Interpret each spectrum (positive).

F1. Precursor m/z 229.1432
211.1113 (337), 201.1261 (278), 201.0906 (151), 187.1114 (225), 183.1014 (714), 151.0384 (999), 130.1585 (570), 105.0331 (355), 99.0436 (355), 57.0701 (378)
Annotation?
Ion C12H21O4+, likely [M+H]+ of C12H20O4; structure open. tR 536 s.

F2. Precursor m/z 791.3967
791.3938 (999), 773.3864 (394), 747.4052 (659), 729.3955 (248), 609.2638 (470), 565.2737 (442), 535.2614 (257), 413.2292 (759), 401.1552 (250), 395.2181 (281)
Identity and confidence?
Ion formula probably C43H60NaO12+. tR 563 s.
Assigned peaks: 791.3938 = C43H60NaO12+ (precursor); 747.4052 = C42H60NaO10+ (CO2 lost); 729.3955 = C42H58NaO9+ (CH2O3 lost); 609.2638 = C32H42NaO10+; 565.2737 = C31H42NaO8+; 401.1552 = C20H26NaO7+; 395.2181 = C23H32NaO4+
Chance of each structure for C43H60O12 [M+Na]+: goniodomin A, C=C1CC(O)C2OC1C(=O)OC(C1(O)OCCC(C)C1C)C=CCC(O)C(O)C(=C)C1CCC(O1)C1C=CCC(O1)C1CCC(=C)C3(CC(C)C(=C)C2O3)O1: 14%; C#CCCCC(=O)OCC(C)(COC(=O)CCCC#C)COC(=O)OC(C)OC(=O)CCCC=CCC1C(O)CC(O)C1CCC(O)CCc1ccccc1: 7%; C=C1CC2OC3(C1)CC(C)C(=C)C(O3)C1CC(C(=C)OC1O)C(=O)OC(C1(O)OCCC(C)C1C)C=CCC(O)C(O)C(=C)C1CCC(O1)C1C=CCC2O1: 4%; none of these: 75%

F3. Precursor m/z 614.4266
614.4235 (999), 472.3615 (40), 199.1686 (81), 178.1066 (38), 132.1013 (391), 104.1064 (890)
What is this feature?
Ranked ion formulas (unconfirmed): C33H60NO9+ 0.64. Under C33H60NO9+: fragment formulas: 472.3615 C26H50NO6+, 199.1686 C12H23O2+, 178.1066 C7H16NO4+. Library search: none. tR 573 s.

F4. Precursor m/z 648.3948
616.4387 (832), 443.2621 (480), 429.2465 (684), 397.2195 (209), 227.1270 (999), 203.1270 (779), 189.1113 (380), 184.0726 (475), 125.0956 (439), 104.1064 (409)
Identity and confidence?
By mass alone: 125.0956 C8H13O+, 104.1064 C5H14NO+. No confident formula. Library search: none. tR 582 s.

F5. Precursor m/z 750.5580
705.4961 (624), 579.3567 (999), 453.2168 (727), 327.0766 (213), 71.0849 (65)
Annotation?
Losses from the precursor: C2H7N to 705.4961. By mass alone: 71.0849 C5H11+. Ranked ion formulas (unconfirmed): C47H77NO4P+ 0.18. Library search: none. tR 750 s.

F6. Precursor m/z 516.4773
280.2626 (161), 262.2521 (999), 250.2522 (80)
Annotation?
A weak lead: Cer 34:3;O2, C34H63NO3, [M+H-H2O]+. tR 774 s.
Assigned peaks: 280.2626 = C18H34NO+; 262.2521 = C18H32N+; 250.2522 = C17H32N+

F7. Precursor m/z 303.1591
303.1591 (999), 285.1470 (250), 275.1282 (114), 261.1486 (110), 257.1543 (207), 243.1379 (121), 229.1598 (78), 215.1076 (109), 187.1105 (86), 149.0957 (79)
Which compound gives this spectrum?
Ion formula probably C18H23O4+. tR 960 s.

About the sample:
Source given for the study: environmental samples
MS platform: LTQ Orbitrap Elite
Material: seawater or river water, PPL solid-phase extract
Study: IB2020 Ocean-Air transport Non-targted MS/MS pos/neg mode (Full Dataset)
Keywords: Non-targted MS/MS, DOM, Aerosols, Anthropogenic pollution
